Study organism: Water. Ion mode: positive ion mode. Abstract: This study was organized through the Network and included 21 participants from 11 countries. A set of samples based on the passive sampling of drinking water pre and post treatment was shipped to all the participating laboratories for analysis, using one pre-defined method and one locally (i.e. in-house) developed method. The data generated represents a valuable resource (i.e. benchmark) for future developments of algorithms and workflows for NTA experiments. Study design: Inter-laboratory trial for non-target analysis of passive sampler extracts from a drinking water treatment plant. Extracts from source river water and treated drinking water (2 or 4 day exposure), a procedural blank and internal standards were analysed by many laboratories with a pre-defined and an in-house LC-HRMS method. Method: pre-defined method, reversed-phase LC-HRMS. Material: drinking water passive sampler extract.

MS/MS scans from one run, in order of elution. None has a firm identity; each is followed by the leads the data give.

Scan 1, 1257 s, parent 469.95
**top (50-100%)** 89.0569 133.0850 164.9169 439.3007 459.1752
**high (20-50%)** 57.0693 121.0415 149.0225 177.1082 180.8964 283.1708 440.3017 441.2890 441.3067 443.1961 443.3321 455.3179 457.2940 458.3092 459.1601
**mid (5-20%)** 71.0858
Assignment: Small ions: 71.0858 C5H11+.

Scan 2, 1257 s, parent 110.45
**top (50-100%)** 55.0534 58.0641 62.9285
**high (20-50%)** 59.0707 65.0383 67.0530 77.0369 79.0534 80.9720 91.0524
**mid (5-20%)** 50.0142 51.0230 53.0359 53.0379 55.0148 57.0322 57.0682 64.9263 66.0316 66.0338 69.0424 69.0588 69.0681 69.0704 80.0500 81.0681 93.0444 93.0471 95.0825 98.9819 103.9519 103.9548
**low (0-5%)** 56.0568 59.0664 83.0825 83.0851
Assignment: Unknown.

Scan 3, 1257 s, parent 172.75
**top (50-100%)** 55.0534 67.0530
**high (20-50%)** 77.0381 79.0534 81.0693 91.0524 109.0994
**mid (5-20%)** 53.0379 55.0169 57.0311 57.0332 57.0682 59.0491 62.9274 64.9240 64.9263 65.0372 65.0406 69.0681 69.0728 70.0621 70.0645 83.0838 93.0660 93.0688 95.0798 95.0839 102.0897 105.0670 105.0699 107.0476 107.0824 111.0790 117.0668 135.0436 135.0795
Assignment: No annotation.
